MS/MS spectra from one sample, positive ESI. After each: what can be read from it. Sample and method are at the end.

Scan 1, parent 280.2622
199.1138 = 0.07, 179.1452 = 0.06, 149.1334 = 0.06 C11H17+, 128.1056 = 0.07, 121.1014 = 0.10 C9H13+, 109.1017 = 0.11 C8H13+, 105.0702 = 0.15 C8H9+, 97.1025 = 0.58, 97.0637 = 0.08, 95.0854 = 0.09 C7H11+, 91.0536 = 0.27 C7H7+, 85.0642 = 0.09 C5H9O+, 83.0858 = 0.19 C6H11+, 81.0711 = 1.00, 79.0532 = 0.13, 72.0798 = 0.13, 70.0642 = 0.19 C4H8N+, 69.0708 = 0.61 C5H9+, 67.0549 = 0.41 C5H7+, 57.0706 = 0.50 C4H9+, 55.0551 = 0.62 C4H7+, 55.0176 = 0.09 C3H3O+
Interpretation: Composition C18H34NO+; not identified further. This scan alone may not settle the call. (p = 0.98). Observed at 13.0 min.

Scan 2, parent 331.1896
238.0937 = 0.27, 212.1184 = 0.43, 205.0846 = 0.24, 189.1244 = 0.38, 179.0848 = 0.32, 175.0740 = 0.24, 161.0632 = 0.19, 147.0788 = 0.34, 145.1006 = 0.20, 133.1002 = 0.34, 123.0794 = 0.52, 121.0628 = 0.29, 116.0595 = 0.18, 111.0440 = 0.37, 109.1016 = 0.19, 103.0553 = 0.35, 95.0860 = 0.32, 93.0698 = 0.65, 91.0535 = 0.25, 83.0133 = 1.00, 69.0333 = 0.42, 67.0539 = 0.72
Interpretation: C20H27O4+; most likely C20H26O4 as [M+H]+. No structure assigned. Observed at 12.9 min.

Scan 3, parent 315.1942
195.1172 = 0.15 C15H15+, 169.1010 = 0.21 C13H13+, 161.0979 = 0.15, 159.1153 = 0.31, 157.1017 = 0.44 C12H13+, 156.0934 = 0.26 C12H12+•, 149.0614 = 0.25, 142.0764 = 0.24, 135.0784 = 0.15, 133.1013 = 0.27 C10H13+, 129.0702 = 0.44 C10H9+, 123.0447 = 1.00 C7H7O2+, 119.0843 = 0.20, 117.0703 = 0.35 C9H9+, 105.0691 = 0.17 C8H9+, 93.0702 = 0.50 C7H9+, 91.0536 = 0.25 C7H7+, 81.0701 = 0.15 C6H9+, 79.0539 = 0.22 C6H7+, 77.0391 = 0.45 C6H5+, 69.0693 = 0.19 C5H9+, 57.0332 = 0.27 C3H5O+
Interpretation: C20H27O3+; most likely C20H26O3 as [M+H]+. No structure assigned. (p = 0.83). Observed at 13.0 min.
Ranked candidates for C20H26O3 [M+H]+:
  C#CC1(O)CCC2C3CCC45OC4C(=O)CCC5C3CCC21C 0.08
  C#CC1(O)CCC2C3CC(O)C4=CC(=O)CCC4C3CCC21C 0.05
  Estradiol acetate, CC(=O)Oc1ccc2c(c1)CCC1C2CCC2(C)C(O)CCC12 0.03
  other 0.84

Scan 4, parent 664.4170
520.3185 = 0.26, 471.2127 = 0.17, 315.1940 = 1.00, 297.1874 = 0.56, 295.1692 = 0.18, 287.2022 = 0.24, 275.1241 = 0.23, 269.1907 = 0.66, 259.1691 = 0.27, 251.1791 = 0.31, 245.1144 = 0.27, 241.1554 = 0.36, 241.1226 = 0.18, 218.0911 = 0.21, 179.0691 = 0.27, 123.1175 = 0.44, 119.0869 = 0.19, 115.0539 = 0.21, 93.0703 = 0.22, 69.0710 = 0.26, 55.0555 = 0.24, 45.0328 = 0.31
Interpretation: Small ions: 123.1175 C9H15+, 115.0539 C9H7+, 93.0703 C7H9+, 45.0328 C2H5O+. No confident formula. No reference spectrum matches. Observed at 13.0 min.

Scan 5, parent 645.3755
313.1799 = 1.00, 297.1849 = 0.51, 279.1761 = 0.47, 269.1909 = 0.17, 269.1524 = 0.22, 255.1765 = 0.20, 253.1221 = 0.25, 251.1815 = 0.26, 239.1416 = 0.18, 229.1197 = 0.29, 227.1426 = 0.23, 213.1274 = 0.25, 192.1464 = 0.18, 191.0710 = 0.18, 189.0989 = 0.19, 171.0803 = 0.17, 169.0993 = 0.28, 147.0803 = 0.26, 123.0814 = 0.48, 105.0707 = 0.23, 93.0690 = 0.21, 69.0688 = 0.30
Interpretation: No confident formula. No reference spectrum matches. Observed at 12.9 min.

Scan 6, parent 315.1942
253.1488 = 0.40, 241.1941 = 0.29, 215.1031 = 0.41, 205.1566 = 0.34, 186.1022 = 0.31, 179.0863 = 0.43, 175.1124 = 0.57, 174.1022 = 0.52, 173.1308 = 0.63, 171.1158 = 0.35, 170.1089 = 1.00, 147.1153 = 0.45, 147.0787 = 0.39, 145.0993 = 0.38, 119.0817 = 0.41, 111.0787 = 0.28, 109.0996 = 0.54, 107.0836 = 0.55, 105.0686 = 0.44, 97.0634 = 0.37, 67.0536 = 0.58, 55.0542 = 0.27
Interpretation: Composition C20H27O3+; not identified further. Much of the strong signal is not assigned to this ion. Observed at 12.9 min.

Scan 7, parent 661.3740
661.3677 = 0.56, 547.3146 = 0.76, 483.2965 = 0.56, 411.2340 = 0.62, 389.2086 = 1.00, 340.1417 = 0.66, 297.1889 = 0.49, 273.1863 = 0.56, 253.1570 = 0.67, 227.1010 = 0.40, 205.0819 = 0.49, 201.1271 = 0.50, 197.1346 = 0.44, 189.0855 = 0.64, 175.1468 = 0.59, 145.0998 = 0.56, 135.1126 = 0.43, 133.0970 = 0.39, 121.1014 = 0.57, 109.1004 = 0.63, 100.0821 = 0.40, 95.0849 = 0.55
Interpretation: Small ions: 135.1126 C5H15N2O2+, 133.0970 C5H13N2O2+, 121.1014 C9H13+, 95.0849 C7H11+. No confident formula. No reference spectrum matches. Observed at 12.9 min.

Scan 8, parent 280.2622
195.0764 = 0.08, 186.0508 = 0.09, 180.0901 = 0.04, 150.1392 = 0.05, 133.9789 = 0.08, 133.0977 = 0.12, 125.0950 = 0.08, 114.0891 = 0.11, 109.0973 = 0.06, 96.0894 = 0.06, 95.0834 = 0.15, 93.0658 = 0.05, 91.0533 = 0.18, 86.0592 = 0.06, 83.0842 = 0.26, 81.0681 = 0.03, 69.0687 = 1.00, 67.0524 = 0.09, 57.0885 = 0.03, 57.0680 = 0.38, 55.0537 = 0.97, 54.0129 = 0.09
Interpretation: Ion formula probably C18H34NO+. Observed at 13.1 min.

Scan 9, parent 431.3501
269.9765 = 0.07, 237.1811 = 0.05, 195.1109 = 0.11, 179.1056 = 0.05, 175.1093 = 0.05, 171.1128 = 0.10, 161.1318 = 0.05 C12H17+, 159.1196 = 0.11, 157.0982 = 0.10, 152.1117 = 0.09, 147.1153 = 0.07, 147.0396 = 0.05, 145.1014 = 0.21 C11H13+, 133.0628 = 0.09, 109.0999 = 0.12, 107.0842 = 0.56, 105.0694 = 0.14 C8H9+, 95.0843 = 0.09, 93.0690 = 0.10 C7H9+, 83.0846 = 0.62 C6H11+, 69.0698 = 1.00 C5H9+, 57.0691 = 0.26 C4H9+
Interpretation: Composition C28H47O3+; not identified further. This scan alone may not settle the call. (p = 0.96). Observed at 12.9 min.

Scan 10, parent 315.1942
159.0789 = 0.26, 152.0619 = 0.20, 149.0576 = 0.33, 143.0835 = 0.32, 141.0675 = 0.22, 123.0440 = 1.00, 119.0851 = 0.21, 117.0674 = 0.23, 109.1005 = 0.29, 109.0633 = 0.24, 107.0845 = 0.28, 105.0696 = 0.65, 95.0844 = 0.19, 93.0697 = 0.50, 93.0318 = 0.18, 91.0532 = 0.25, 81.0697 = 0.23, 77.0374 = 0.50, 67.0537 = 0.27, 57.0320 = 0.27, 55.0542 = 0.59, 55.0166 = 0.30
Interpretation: Composition C20H27O3+; not identified further. Observed at 13.0 min.

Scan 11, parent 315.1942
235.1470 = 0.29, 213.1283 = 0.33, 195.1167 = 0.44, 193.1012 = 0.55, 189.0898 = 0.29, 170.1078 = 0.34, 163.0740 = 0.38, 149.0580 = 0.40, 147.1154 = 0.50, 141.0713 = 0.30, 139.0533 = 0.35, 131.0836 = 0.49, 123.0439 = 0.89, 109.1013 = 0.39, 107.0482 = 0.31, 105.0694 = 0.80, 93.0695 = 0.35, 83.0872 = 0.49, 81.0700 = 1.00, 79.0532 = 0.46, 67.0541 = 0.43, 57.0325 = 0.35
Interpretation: Composition C20H27O3+; not identified further. Observed at 13.0 min.

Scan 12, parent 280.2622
248.9823 = 0.05, 149.0220 = 0.23, 137.1345 = 0.20, 123.1022 = 0.08, 123.0804 = 0.36 C8H11O+, 121.1026 = 0.24, 119.1042 = 0.04, 119.0860 = 0.12 C9H11+, 107.0849 = 0.07 C8H11+, 105.0718 = 0.35, 97.1037 = 0.46, 95.0856 = 0.22 C7H11+, 93.0735 = 0.38, 83.0854 = 0.29 C6H11+, 81.0713 = 0.64, 81.0337 = 0.19 C5H5O+, 69.0705 = 0.63 C5H9+, 67.0542 = 0.36 C5H7+, 58.9489 = 0.06, 57.0704 = 0.24 C4H9+, 55.0546 = 1.00 C4H7+, 44.0138 = 0.63 CH2NO+
Interpretation: C18H34NO+; most likely C18H33NO as [M+H]+. No structure assigned. (p = 0.85). Observed at 13.0 min.

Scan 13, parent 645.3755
331.1873 = 0.18, 314.1807 = 0.17, 313.1800 = 1.00 C20H25O3+, 297.1835 = 0.71, 279.1742 = 0.27 C20H23O+, 269.1898 = 0.21 C19H25O+, 257.1180 = 0.32 C16H17O3+, 255.1761 = 0.22, 239.1396 = 0.24, 233.1123 = 0.12, 229.1221 = 0.23 C15H17O2+, 213.1267 = 0.15 C15H17O+, 177.0909 = 0.23 C11H13O2+, 173.0941 = 0.18, 161.0951 = 0.13, 139.0755 = 0.30 C8H11O2+, 123.1159 = 0.20, 123.0427 = 0.15, 109.1002 = 0.16, 95.0871 = 0.12, 95.0494 = 0.18 C6H7O+, 69.0700 = 0.40 C5H9+
Interpretation: Ion formula probably C40H53O7+. (p = 0.54). Observed at 12.9 min.
Ranked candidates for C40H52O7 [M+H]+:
  CC1=C(C(C)C)C2CCC3(C)CC(O)C(=O)C(CCC4=C5CC6=C(O)C(=O)C(C(C)C)C6(C)CCC5(C)CC(O)C4=O)=C3C=C2C1=O 0.19
  other 0.81

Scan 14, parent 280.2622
147.1165 = 0.15 C11H15+, 133.0999 = 0.15, 123.1175 = 0.29 C9H15+, 114.0884 = 0.10, 111.1160 = 0.13 C8H15+, 109.1000 = 0.34, 107.0855 = 0.15 C8H11+, 97.1014 = 0.28 C7H13+, 95.0856 = 0.57 C7H11+, 93.0702 = 0.36 C7H9+, 84.0812 = 0.35 C5H10N+, 83.0853 = 0.62 C6H11+, 81.0694 = 0.69 C6H9+, 79.0536 = 0.15 C6H7+, 71.0852 = 0.21 C5H11+, 71.0505 = 0.10, 69.0701 = 0.98 C5H9+, 67.0547 = 0.77 C5H7+, 65.0382 = 0.11 C5H5+, 57.0705 = 0.18 C4H9+, 55.0547 = 1.00 C4H7+, 44.0132 = 0.36 CH2NO+
Interpretation: A weak lead: FA 18:2 amide, C18H33NO, [M+H]+. (p = 0.62). Observed at 13.0 min.

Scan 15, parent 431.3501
299.2326 = 0.26, 271.2054 = 0.50 C19H27O+, 229.1949 = 0.18 C17H25+, 229.1512 = 0.16, 225.1622 = 0.15, 217.1552 = 0.15, 209.1536 = 0.23 C13H21O2+, 191.1806 = 0.26, 185.1325 = 0.19 C14H17+, 175.1469 = 0.20, 161.1312 = 0.50, 159.1343 = 0.16, 159.1167 = 0.19 C12H15+, 147.1173 = 0.55 C11H15+, 133.0997 = 0.18, 131.0861 = 0.21 C10H11+, 123.1168 = 0.22 C9H15+, 119.0845 = 0.49, 107.0850 = 0.59 C8H11+, 105.0694 = 0.17 C8H9+, 69.0702 = 1.00 C5H9+, 57.0697 = 0.60 C4H9+
Interpretation: C28H47O3+; most likely C28H46O3 as [M+H]+. No structure assigned. (p = 0.74). Observed at 13.0 min.

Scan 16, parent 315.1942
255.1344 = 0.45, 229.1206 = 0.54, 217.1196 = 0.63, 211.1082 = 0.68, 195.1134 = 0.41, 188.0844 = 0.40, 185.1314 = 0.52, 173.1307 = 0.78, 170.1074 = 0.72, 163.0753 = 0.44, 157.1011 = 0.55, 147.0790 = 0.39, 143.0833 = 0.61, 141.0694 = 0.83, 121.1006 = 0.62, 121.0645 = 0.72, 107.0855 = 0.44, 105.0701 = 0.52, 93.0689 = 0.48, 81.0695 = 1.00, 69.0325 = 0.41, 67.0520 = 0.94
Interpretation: Composition C20H27O3+; not identified further. Observed at 12.9 min.

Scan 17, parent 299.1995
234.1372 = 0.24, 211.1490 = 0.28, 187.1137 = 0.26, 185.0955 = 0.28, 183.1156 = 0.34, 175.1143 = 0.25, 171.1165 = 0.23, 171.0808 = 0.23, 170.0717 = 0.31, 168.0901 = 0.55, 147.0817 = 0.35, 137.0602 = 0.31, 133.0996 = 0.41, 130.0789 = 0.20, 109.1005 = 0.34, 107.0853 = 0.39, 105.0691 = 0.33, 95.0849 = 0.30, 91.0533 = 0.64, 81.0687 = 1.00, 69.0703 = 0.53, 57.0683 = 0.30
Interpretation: Ion formula probably C20H27O2+. Observed at 13.1 min.

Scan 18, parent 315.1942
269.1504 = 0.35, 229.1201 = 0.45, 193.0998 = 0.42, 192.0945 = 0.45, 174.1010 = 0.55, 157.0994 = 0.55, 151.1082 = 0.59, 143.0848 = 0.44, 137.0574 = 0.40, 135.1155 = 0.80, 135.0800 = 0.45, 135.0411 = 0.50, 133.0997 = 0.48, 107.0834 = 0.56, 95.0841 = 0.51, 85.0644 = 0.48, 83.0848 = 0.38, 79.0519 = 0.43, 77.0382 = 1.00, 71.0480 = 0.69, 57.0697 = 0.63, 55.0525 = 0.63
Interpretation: Composition C20H27O3+; not identified further. Much of the strong signal is not assigned to this ion. Observed at 13.1 min.

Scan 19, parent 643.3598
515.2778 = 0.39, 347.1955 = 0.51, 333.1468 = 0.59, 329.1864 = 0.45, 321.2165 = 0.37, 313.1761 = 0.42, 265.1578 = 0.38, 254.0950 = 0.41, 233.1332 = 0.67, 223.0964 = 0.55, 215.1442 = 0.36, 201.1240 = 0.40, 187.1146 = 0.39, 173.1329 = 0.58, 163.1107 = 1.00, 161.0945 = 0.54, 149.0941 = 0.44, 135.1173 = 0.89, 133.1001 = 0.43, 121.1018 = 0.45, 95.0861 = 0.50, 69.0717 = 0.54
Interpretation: Small ions: 173.1329 C13H17+, 135.1173 C10H15+, 121.1018 C9H13+, 95.0861 C7H11+. No confident formula. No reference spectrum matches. Observed at 12.9 min.

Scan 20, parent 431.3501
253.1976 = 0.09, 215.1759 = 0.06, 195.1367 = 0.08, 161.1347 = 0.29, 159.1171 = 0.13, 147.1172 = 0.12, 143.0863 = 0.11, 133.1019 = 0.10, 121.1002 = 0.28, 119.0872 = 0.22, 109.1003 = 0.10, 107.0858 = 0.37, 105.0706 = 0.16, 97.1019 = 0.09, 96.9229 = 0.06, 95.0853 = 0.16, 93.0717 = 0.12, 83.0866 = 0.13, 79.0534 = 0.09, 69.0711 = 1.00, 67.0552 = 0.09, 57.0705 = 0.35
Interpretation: Composition C28H47O3+; not identified further. This scan alone may not settle the call. Observed at 12.9 min.

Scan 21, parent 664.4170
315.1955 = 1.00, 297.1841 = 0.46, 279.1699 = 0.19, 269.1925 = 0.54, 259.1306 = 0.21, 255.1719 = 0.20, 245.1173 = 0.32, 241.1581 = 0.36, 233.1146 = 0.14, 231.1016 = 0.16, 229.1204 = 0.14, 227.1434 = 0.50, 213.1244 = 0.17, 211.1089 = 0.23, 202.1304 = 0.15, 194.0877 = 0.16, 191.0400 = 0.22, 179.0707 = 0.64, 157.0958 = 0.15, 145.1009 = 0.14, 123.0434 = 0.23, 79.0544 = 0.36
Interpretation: Small ions: 145.1009 C11H13+, 79.0544 C6H7+. No confident formula. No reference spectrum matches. Observed at 13.0 min.

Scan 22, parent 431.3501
326.2572 = 0.10, 271.2060 = 0.13 C19H27O+, 253.1976 = 0.10, 231.2117 = 0.13 C17H27+, 209.1569 = 0.15, 199.1467 = 0.13, 161.1340 = 0.58, 159.1123 = 0.11, 147.1174 = 0.19 C11H15+, 145.1010 = 0.12 C11H13+, 135.1182 = 0.23, 133.1020 = 0.21 C10H13+, 121.1015 = 0.10 C9H13+, 119.0859 = 0.13 C9H11+, 107.0858 = 0.41 C8H11+, 105.0709 = 0.10 C8H9+, 97.0646 = 0.25 C6H9O+, 93.0700 = 0.17 C7H9+, 83.0860 = 0.13 C6H11+, 69.0708 = 1.00 C5H9+, 57.0706 = 0.31 C4H9+, 55.0551 = 0.21 C4H7+
Interpretation: C28H47O3+; most likely C28H46O3 as [M+H]+. No structure assigned. (p = 0.75). Observed at 12.9 min.

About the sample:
Sample origin: Sandwithia guyanensis
MS platform: 6520 Quadrupole Time-of-Flight LC/MS
Preparation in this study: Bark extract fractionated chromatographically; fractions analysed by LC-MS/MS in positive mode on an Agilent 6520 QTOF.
Sample metadata: material: bark; fraction: F9
Data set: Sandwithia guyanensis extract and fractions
